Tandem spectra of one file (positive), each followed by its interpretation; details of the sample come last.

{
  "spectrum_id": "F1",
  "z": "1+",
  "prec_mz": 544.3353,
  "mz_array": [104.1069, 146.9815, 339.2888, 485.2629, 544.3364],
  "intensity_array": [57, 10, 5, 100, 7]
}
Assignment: Probably LPC 20:4, C28H50NO7P, as [M+H]+. Estimated probability 0.87. Retention time: 18.9 min.
Peak formulas, by exact mass: 544.3364: precursor; 485.2629: C25H42O7P+; 339.2888: C21H39O3+; 104.1069: C5H14NO+

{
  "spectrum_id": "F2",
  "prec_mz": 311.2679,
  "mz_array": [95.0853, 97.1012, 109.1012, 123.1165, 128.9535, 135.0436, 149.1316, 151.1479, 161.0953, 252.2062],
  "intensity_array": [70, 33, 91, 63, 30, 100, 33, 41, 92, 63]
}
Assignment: Best ion formula, uncertain: C18H35N2O2+. Estimated probability 0.65. Retention time: 21.1 min.
Peak formulas, by exact mass: 161.0953: C11H13O+; 151.1479: C11H19+; 149.1316: C11H17+; 135.0436: C8H7O2+; 123.1165: C9H15+; 109.1012: C8H13+; 97.1012: C7H13+; 95.0853: C7H11+

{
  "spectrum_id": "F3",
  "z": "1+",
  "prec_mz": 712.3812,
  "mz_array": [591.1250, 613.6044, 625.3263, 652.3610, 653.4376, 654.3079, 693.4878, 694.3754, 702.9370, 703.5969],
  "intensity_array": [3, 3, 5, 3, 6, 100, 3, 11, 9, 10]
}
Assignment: Candidate ion formulas, none certain: C43H54NO8+ 0.10. Retention time: 22.0 min.

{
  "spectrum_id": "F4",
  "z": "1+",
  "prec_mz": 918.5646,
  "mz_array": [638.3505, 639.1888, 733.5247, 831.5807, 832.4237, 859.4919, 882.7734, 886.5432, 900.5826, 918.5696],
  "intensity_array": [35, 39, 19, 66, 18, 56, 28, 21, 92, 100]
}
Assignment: Neutral losses: CH4O to 886.5432, C3H9N to 859.4919. Retention time: 22.7 min.

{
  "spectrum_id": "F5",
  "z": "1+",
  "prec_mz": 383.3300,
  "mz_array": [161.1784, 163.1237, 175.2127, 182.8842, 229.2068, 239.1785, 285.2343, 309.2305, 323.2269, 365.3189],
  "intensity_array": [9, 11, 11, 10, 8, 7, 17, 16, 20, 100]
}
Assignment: Best ion formula, uncertain: C27H43O+. Estimated probability 0.53. Retention time: 30.9 min.
Peak formulas, by exact mass: 365.3189: C27H41+; 239.1785: C18H23+

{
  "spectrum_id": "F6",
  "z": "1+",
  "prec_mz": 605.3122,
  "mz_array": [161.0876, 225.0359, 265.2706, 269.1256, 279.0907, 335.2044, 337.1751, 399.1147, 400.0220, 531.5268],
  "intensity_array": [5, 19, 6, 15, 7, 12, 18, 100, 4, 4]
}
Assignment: Best ion formula, uncertain: C33H51O6P2+. A better scan would help confirm this. Retention time: 35.0 min.

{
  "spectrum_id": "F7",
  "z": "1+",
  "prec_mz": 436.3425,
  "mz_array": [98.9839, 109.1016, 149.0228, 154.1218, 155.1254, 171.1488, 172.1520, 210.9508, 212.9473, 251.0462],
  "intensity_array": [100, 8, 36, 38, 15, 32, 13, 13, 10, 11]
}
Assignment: Small ions: 109.1016 C8H13+. Retention time: 35.1 min.

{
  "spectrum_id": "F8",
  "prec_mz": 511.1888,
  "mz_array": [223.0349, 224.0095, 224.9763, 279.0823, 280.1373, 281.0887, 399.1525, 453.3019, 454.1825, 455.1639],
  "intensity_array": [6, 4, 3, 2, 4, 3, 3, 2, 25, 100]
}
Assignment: Candidate ion formulas, none certain: C23H31N2O11+ 0.14. Retention time: 35.9 min.

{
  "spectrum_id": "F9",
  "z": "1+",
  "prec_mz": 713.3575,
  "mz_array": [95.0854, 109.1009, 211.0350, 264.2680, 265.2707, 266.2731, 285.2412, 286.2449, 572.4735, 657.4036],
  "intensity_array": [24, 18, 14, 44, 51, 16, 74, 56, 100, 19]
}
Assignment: Small ions: 109.1009 C8H13+, 95.0854 C7H11+. Retention time: 48.1 min.

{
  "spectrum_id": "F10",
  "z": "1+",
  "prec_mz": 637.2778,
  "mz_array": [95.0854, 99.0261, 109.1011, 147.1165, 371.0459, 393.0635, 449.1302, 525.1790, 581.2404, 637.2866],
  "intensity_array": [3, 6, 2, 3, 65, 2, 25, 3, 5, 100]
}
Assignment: Small ions: 147.1165 C11H15+. Candidate ion formulas, none certain: C27H45N2O15+ 0.20. Retention time: 48.2 min.

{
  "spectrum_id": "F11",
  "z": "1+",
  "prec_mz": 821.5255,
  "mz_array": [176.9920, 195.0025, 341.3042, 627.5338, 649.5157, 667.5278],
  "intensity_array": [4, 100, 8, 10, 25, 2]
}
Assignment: Best ion formula, uncertain: C44H79NaO10P+. Class: Glycerophospholipids. Estimated probability 0.64. Retention time: 51.0 min.
Peak formulas, by exact mass: 341.3042: C21H41O3+; 195.0025: C3H9NaO6P+

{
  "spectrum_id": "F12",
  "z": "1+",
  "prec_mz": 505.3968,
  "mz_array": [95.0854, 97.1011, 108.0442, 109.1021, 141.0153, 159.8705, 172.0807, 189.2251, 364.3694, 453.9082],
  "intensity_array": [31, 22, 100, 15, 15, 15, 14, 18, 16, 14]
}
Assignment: Small ions: 108.0442 C6H6NO+, 97.1011 C7H13+, 95.0854 C7H11+. Retention time: 60.6 min.

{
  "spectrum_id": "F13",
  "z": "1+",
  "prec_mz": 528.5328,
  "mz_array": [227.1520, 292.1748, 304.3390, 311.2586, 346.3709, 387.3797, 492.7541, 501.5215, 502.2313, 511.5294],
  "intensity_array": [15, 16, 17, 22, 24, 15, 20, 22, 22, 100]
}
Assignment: Best ion formula, uncertain: C33H70NO3+. Retention time: 62.6 min.

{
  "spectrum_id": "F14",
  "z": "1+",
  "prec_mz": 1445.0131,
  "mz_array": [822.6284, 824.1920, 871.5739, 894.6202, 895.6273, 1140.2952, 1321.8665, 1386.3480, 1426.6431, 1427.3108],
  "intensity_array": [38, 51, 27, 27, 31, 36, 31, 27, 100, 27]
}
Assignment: Best ion formula, uncertain: C79H148NO17P2+. Some main peaks are unassigned, so the spectrum may be mixed. Retention time: 66.1 min.

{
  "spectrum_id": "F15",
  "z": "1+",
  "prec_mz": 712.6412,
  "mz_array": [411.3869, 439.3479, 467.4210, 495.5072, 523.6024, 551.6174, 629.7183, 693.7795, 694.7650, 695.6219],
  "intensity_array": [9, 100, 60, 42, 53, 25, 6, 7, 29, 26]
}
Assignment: Composition C43H86NO6+; not identified further. A better scan would help confirm this. Retention time: 67.5 min.

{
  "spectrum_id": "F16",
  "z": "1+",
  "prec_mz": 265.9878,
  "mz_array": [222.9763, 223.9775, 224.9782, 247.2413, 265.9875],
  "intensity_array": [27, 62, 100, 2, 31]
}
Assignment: Likely inorganic or metal-containing ion. Estimated probability 0.80. Retention time: 81.6 min.

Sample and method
Sample origin: Mus musculus
Mass spectrometer: LTQ Orbitrap Velos
Time: 1 days
Method: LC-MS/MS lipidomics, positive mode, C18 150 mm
Treatment: wild-type West Nile virus
Material: brain cortex
Extract: MPLEx chloroform/methanol, lipid phase
Strain: C57BL/6J
Dataset: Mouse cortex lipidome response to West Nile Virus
